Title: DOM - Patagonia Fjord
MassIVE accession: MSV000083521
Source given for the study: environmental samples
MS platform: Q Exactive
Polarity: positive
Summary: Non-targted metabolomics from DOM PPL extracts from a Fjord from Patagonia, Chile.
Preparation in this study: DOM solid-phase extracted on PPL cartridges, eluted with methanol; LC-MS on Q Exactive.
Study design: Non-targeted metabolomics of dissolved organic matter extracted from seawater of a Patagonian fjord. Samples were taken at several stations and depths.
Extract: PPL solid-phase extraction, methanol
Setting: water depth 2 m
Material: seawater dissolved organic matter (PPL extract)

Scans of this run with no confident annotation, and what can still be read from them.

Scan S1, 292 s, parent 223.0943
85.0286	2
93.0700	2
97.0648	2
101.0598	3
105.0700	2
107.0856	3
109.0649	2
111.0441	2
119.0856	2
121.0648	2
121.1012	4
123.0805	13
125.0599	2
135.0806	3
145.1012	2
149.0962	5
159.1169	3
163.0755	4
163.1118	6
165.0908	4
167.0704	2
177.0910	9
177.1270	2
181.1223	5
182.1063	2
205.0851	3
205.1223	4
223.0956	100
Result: Tentative composition C10H16NaO4+. (p = 0.68).
Peak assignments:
m/z 223.0956 C10H16NaO4+ precursor
m/z 167.0704 C9H11O3+
m/z 165.0908 C10H13O2+
m/z 163.0755 C10H11O2+
m/z 149.0962 C10H13O+
m/z 135.0806 C9H11O+
m/z 125.0599 C7H9O2+
m/z 121.0648 C8H9O+
m/z 119.0856 C9H11+
m/z 111.0441 C6H7O2+
m/z 109.0649 C7H9O+
m/z 107.0856 C8H11+
m/z 105.0700 C8H9+
m/z 101.0598 C5H9O2+
m/z 97.0648 C6H9O+
m/z 93.0700 C7H9+
m/z 85.0286 C4H5O2+

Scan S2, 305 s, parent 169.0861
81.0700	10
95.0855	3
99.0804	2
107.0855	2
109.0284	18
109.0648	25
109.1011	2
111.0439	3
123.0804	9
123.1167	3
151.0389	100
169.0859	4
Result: C9H13O3+; most likely C9H12O3 as [M+H]+. No structure assigned.

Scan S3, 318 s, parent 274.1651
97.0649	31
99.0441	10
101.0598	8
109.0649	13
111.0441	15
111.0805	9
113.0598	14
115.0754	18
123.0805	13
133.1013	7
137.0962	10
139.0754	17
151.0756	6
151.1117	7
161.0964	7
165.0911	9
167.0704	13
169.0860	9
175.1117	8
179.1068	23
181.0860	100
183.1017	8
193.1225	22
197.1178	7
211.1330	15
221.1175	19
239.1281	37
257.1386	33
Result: C13H24NO5+; most likely C13H20O5 as [M+NH4]+. No structure assigned. This scan alone may not settle the call. (p = 0.90).
Peak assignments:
m/z 257.1386 C13H21O5+
m/z 239.1281 C13H19O4+
m/z 221.1175 C13H17O3+
m/z 211.1330 C12H19O3+
m/z 197.1178 C11H17O3+
m/z 193.1225 C12H17O2+
m/z 183.1017 C10H15O3+
m/z 181.0860 C10H13O3+
m/z 179.1068 C11H15O2+
m/z 175.1117 C12H15O+
m/z 169.0860 C9H13O3+
m/z 165.0911 C10H13O2+
m/z 161.0964 C11H13O+
m/z 151.1117 C10H15O+
m/z 139.0754 C8H11O2+
m/z 137.0962 C9H13O+
m/z 133.1013 C10H13+
m/z 115.0754 C6H11O2+
m/z 113.0598 C6H9O2+
m/z 111.0805 C7H11O+
m/z 111.0441 C6H7O2+
m/z 109.0649 C7H9O+
m/z 101.0598 C5H9O2+
m/z 99.0441 C5H7O2+
m/z 97.0649 C6H9O+

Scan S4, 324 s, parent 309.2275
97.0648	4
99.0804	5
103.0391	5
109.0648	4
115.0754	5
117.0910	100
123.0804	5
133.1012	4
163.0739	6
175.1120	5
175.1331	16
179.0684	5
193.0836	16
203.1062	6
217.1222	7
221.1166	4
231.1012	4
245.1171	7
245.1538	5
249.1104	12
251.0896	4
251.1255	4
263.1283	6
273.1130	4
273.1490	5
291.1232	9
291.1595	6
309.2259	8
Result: Tentative composition C15H33O6+. (p = 0.82).
Peak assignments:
m/z 309.2259 C15H33O6+ precursor
m/z 175.1331 C9H19O3+
m/z 117.0910 C6H13O2+
m/z 115.0754 C6H11O2+
m/z 103.0391 C4H7O3+
m/z 99.0804 C6H11O+
Candidates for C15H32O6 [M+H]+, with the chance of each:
PPG (5), CC(O)COC(C)COC(C)COC(C)COC(C)CO: 18%
CC(O)COC(C)COCC(C)OCC(C)OCC(C)O: 5%
not listed: 77%

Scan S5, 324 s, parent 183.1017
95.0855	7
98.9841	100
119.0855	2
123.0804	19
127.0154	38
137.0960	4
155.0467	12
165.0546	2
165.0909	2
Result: Ion formula C10H15O3+; adduct and structure open. Much of the strong signal is not assigned to this ion.

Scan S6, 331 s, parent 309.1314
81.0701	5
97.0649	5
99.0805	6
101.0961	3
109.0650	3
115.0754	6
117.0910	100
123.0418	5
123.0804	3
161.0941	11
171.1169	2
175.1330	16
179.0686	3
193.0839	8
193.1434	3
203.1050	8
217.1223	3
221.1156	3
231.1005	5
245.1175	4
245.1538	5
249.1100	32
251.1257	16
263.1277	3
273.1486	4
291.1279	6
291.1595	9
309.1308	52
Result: Tentative composition C14H22NaO6+. This ion alone may not settle the call. (p = 0.83).
Peak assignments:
m/z 309.1308 C14H22NaO6+ precursor
m/z 251.1257 C12H20NaO4+
m/z 249.1100 C12H18NaO4+
m/z 203.1050 C11H16NaO2+
m/z 193.0839 C9H14NaO3+
m/z 175.1330 C9H19O3+
m/z 161.0941 C9H14NaO+
m/z 123.0418 C5H8NaO2+
m/z 117.0910 C6H13O2+
m/z 115.0754 C6H11O2+
m/z 99.0805 C6H11O+
m/z 97.0649 C6H9O+
m/z 81.0701 C6H9+

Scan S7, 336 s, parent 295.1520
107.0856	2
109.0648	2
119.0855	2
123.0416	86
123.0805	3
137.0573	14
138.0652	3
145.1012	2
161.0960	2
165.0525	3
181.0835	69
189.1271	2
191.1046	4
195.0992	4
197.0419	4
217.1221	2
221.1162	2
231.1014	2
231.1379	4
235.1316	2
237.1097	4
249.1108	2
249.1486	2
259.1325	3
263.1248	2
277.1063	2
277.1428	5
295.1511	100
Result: Tentative composition C14H24NaO5+. (p = 0.75).
Peak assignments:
m/z 295.1511 C14H24NaO5+ precursor
m/z 237.1097 C11H18NaO4+
m/z 197.0419 C7H10NaO5+
m/z 195.0992 C9H16NaO3+
m/z 191.1046 C10H16NaO2+
m/z 181.0835 C8H14NaO3+
m/z 137.0573 C6H10NaO2+
m/z 123.0416 C5H8NaO2+

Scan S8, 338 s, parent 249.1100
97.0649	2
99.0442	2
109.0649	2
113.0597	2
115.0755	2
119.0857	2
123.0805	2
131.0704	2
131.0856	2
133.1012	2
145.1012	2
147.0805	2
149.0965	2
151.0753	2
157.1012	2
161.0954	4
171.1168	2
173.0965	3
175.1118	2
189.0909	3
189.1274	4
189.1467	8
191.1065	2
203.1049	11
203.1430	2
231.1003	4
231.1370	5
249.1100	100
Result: C12H18NaO4+; most likely C12H18O4 as [M+Na]+. No structure assigned. This scan alone may not settle the call. (p = 0.91).
Peak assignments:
m/z 249.1100 C12H18NaO4+ precursor
m/z 203.1049 C11H16NaO2+
m/z 191.1065 C12H15O2+
m/z 189.0909 C12H13O2+
m/z 175.1118 C12H15O+
m/z 173.0965 C12H13O+
m/z 161.0954 C11H13O+
m/z 157.1012 C12H13+
m/z 151.0753 C9H11O2+
m/z 149.0965 C10H13O+
m/z 147.0805 C10H11O+
m/z 145.1012 C11H13+
m/z 133.1012 C10H13+
m/z 131.0856 C10H11+
m/z 131.0704 C6H11O3+
m/z 119.0857 C9H11+
m/z 115.0755 C6H11O2+
m/z 113.0597 C6H9O2+
m/z 109.0649 C7H9O+
m/z 99.0442 C5H7O2+
m/z 97.0649 C6H9O+

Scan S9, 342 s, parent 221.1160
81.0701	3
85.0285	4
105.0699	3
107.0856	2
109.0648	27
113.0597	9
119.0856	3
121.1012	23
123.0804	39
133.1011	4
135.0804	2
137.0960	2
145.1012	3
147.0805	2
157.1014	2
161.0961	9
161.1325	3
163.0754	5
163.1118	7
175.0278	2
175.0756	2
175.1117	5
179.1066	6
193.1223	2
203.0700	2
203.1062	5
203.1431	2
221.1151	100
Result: C11H18NaO3+; most likely C11H18O3 as [M+Na]+. No structure assigned. (p = 0.82).
Peak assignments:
m/z 221.1151 C11H18NaO3+ precursor
m/z 179.1066 C11H15O2+
m/z 163.1118 C11H15O+
m/z 161.0961 C11H13O+
m/z 147.0805 C10H11O+
m/z 145.1012 C11H13+
m/z 137.0960 C9H13O+
m/z 135.0804 C9H11O+
m/z 133.1011 C10H13+
m/z 119.0856 C9H11+
m/z 113.0597 C6H9O2+
m/z 109.0648 C7H9O+
m/z 107.0856 C8H11+
m/z 105.0699 C8H9+
m/z 85.0285 C4H5O2+
m/z 81.0701 C6H9+

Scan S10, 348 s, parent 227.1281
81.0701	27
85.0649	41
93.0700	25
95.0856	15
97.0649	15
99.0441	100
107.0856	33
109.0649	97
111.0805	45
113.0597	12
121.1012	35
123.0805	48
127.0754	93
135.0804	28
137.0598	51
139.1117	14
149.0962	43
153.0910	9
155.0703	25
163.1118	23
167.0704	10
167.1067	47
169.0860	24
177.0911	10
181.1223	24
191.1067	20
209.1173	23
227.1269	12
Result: Ion formula C12H19O4+; adduct and structure open. This scan alone may not settle the call. (p = 0.98).
Peak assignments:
m/z 227.1269 C12H19O4+ precursor
m/z 209.1173 C12H17O3+
m/z 191.1067 C12H15O2+
m/z 181.1223 C11H17O2+
m/z 177.0911 C11H13O2+
m/z 169.0860 C9H13O3+
m/z 167.1067 C10H15O2+
m/z 167.0704 C9H11O3+
m/z 163.1118 C11H15O+
m/z 155.0703 C8H11O3+
m/z 153.0910 C9H13O2+
m/z 149.0962 C10H13O+
m/z 139.1117 C9H15O+
m/z 137.0598 C8H9O2+
m/z 135.0804 C9H11O+
m/z 127.0754 C7H11O2+
m/z 113.0597 C6H9O2+
m/z 111.0805 C7H11O+
m/z 109.0649 C7H9O+
m/z 107.0856 C8H11+
m/z 99.0441 C5H7O2+
m/z 97.0649 C6H9O+
m/z 95.0856 C7H11+
m/z 93.0700 C7H9+
m/z 85.0649 C5H9O+
m/z 81.0701 C6H9+

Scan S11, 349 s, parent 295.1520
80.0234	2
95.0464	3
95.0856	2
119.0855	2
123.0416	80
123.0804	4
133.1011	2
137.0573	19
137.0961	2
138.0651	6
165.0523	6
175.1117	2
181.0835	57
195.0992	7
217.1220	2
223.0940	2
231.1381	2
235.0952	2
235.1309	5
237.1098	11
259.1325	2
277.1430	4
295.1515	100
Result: Tentative composition C14H24NaO5+. (p = 0.75).
Peak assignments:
m/z 295.1515 C14H24NaO5+ precursor
m/z 237.1098 C11H18NaO4+
m/z 235.1309 C12H20NaO3+
m/z 195.0992 C9H16NaO3+
m/z 181.0835 C8H14NaO3+
m/z 165.0523 C7H10NaO3+
m/z 137.0573 C6H10NaO2+
m/z 123.0416 C5H8NaO2+

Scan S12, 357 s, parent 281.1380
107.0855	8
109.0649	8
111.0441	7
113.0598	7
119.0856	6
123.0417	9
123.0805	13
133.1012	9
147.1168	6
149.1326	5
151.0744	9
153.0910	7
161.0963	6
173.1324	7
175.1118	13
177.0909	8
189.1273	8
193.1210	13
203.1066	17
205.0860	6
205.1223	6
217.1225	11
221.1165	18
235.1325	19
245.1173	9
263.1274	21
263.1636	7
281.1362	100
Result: Losses from the precursor: H2O to 263.1274, CH2O2 to 235.1325, C2H4O2 to 221.1165, CH2O2 + H2O to 217.1225. Low-mass fragments fit 173.1324 C13H17+, 153.0910 C9H13O2+, 149.1326 C11H17+, 147.1168 C11H15+, 133.1012 C10H13+, 119.0856 C9H11+, 113.0598 C6H9O2+, 111.0441 C6H7O2+, 109.0649 C7H9O+, 107.0855 C8H11+.

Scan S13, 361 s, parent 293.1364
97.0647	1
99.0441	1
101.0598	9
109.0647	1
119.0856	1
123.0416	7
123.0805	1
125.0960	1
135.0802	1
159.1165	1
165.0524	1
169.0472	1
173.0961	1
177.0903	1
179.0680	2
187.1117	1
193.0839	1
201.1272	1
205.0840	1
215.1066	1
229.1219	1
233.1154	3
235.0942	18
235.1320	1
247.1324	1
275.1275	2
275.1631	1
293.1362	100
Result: Tentative composition C14H22NaO5+. (p = 0.60).
Peak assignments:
m/z 293.1362 C14H22NaO5+ precursor
m/z 235.1320 C14H19O3+
m/z 235.0942 C11H16NaO4+
m/z 233.1154 C12H18NaO3+
m/z 215.1066 C14H15O2+
m/z 205.0840 C10H14NaO3+
m/z 193.0839 C9H14NaO3+
m/z 187.1117 C13H15O+
m/z 179.0680 C8H12NaO3+
m/z 177.0903 C11H13O2+
m/z 173.0961 C12H13O+
m/z 169.0472 C6H10NaO4+
m/z 165.0524 C7H10NaO3+
m/z 159.1165 C12H15+
m/z 135.0802 C9H11O+
m/z 125.0960 C8H13O+
m/z 123.0416 C5H8NaO2+
m/z 119.0856 C9H11+
m/z 109.0647 C7H9O+
m/z 101.0598 C5H9O2+
m/z 97.0647 C6H9O+

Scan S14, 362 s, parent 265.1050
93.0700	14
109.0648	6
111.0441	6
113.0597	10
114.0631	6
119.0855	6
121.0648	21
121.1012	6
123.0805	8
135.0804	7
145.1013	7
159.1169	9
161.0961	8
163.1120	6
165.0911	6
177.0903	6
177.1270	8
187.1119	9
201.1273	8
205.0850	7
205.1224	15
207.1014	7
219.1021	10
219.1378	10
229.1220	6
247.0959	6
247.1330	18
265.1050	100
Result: C12H18NaO5+; most likely C12H18O5 as [M+Na]+. No structure assigned. (p = 0.84).
Peak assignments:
m/z 265.1050 C12H18NaO5+ precursor
m/z 207.1014 C12H15O3+
m/z 205.0850 C12H13O3+
m/z 177.0903 C11H13O2+
m/z 165.0911 C10H13O2+
m/z 163.1120 C11H15O+
m/z 161.0961 C11H13O+
m/z 145.1013 C11H13+
m/z 135.0804 C9H11O+
m/z 121.0648 C8H9O+
m/z 119.0855 C9H11+
m/z 113.0597 C6H9O2+
m/z 111.0441 C6H7O2+
m/z 109.0648 C7H9O+
m/z 93.0700 C7H9+

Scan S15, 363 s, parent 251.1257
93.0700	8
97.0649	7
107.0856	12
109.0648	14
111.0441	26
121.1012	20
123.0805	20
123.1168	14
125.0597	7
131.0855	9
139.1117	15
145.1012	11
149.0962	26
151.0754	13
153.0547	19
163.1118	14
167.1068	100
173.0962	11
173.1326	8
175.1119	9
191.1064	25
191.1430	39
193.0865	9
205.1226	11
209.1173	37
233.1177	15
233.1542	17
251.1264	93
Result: C12H20NaO4+; most likely C12H20O4 as [M+Na]+. No structure assigned. (p = 0.74).
Peak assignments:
m/z 251.1264 C12H20NaO4+ precursor
m/z 209.1173 C12H17O3+
m/z 191.1064 C12H15O2+
m/z 175.1119 C12H15O+
m/z 173.0962 C12H13O+
m/z 167.1068 C10H15O2+
m/z 163.1118 C11H15O+
m/z 153.0547 C8H9O3+
m/z 151.0754 C9H11O2+
m/z 149.0962 C10H13O+
m/z 145.1012 C11H13+
m/z 139.1117 C9H15O+
m/z 131.0855 C10H11+
m/z 125.0597 C7H9O2+
m/z 123.1168 C9H15+
m/z 111.0441 C6H7O2+
m/z 109.0648 C7H9O+
m/z 107.0856 C8H11+
m/z 97.0649 C6H9O+
m/z 93.0700 C7H9+

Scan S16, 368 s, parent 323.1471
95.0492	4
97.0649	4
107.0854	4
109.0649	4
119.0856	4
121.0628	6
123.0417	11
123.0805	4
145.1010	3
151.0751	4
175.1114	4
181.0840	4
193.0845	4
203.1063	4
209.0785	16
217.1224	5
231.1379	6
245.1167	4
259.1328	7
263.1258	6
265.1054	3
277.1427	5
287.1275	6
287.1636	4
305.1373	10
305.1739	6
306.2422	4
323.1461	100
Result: C15H24NaO6+; most likely C15H24O6 as [M+Na]+. No structure assigned. This scan alone may not settle the call. (p = 0.77).
Peak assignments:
m/z 323.1461 C15H24NaO6+ precursor
m/z 265.1054 C12H18NaO5+
m/z 263.1258 C13H20NaO4+
m/z 245.1167 C15H17O3+
m/z 231.1379 C15H19O2+
m/z 217.1224 C14H17O2+
m/z 209.0785 C9H14NaO4+
m/z 203.1063 C13H15O2+
m/z 193.0845 C9H14NaO3+
m/z 181.0840 C8H14NaO3+
m/z 175.1114 C12H15O+
m/z 151.0751 C9H11O2+
m/z 145.1010 C11H13+
m/z 123.0417 C5H8NaO2+
m/z 121.0628 C6H10NaO+
m/z 119.0856 C9H11+
m/z 109.0649 C7H9O+
m/z 107.0854 C8H11+
m/z 97.0649 C6H9O+
m/z 95.0492 C6H7O+

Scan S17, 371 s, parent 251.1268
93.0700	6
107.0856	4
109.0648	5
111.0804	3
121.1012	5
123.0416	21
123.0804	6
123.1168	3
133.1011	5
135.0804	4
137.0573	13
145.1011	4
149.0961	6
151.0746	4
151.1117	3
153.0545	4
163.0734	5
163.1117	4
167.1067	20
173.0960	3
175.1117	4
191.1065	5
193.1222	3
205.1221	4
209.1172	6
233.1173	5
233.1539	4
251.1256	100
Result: Tentative composition C12H20NaO4+. (p = 0.79).
Peak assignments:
m/z 251.1256 C12H20NaO4+ precursor
m/z 209.1172 C12H17O3+
m/z 193.1222 C12H17O2+
m/z 191.1065 C12H15O2+
m/z 175.1117 C12H15O+
m/z 173.0960 C12H13O+
m/z 167.1067 C10H15O2+
m/z 163.1117 C11H15O+
m/z 163.0734 C8H12NaO2+
m/z 153.0545 C8H9O3+
m/z 151.1117 C10H15O+
m/z 151.0746 C9H11O2+
m/z 149.0961 C10H13O+
m/z 145.1011 C11H13+
m/z 137.0573 C6H10NaO2+
m/z 135.0804 C9H11O+
m/z 133.1011 C10H13+
m/z 123.1168 C9H15+
m/z 123.0416 C5H8NaO2+
m/z 111.0804 C7H11O+
m/z 109.0648 C7H9O+
m/z 107.0856 C8H11+
m/z 93.0700 C7H9+

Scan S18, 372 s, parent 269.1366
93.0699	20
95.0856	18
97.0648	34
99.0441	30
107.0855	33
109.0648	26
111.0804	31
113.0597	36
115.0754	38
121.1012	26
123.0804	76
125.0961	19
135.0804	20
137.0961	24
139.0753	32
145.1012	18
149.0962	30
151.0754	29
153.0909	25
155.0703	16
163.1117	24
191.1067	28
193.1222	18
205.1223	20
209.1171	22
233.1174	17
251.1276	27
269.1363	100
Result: Tentative composition C12H22NaO5+. This ion alone may not settle the call. (p = 0.78).
Peak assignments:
m/z 269.1363 C12H22NaO5+ precursor
m/z 209.1171 C12H17O3+
m/z 193.1222 C12H17O2+
m/z 191.1067 C12H15O2+
m/z 163.1117 C11H15O+
m/z 155.0703 C8H11O3+
m/z 153.0909 C9H13O2+
m/z 151.0754 C9H11O2+
m/z 149.0962 C10H13O+
m/z 145.1012 C11H13+
m/z 139.0753 C8H11O2+
m/z 137.0961 C9H13O+
m/z 135.0804 C9H11O+
m/z 125.0961 C8H13O+
m/z 115.0754 C6H11O2+
m/z 113.0597 C6H9O2+
m/z 111.0804 C7H11O+
m/z 109.0648 C7H9O+
m/z 107.0855 C8H11+
m/z 99.0441 C5H7O2+
m/z 97.0648 C6H9O+
m/z 95.0856 C7H11+
m/z 93.0699 C7H9+

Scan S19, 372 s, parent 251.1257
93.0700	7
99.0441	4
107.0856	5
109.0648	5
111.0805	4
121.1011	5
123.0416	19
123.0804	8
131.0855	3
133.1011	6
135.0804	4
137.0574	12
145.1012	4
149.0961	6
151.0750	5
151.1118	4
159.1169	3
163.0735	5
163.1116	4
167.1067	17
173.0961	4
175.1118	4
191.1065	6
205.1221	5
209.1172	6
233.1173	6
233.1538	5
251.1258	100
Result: Tentative composition C12H20NaO4+. (p = 0.79).
Peak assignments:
m/z 251.1258 C12H20NaO4+ precursor
m/z 209.1172 C12H17O3+
m/z 191.1065 C12H15O2+
m/z 175.1118 C12H15O+
m/z 173.0961 C12H13O+
m/z 167.1067 C10H15O2+
m/z 163.1116 C11H15O+
m/z 163.0735 C8H12NaO2+
m/z 159.1169 C12H15+
m/z 151.1118 C10H15O+
m/z 151.0750 C9H11O2+
m/z 149.0961 C10H13O+
m/z 145.1012 C11H13+
m/z 137.0574 C6H10NaO2+
m/z 135.0804 C9H11O+
m/z 133.1011 C10H13+
m/z 131.0855 C10H11+
m/z 123.0416 C5H8NaO2+
m/z 111.0805 C7H11O+
m/z 109.0648 C7H9O+
m/z 107.0856 C8H11+
m/z 99.0441 C5H7O2+
m/z 93.0700 C7H9+
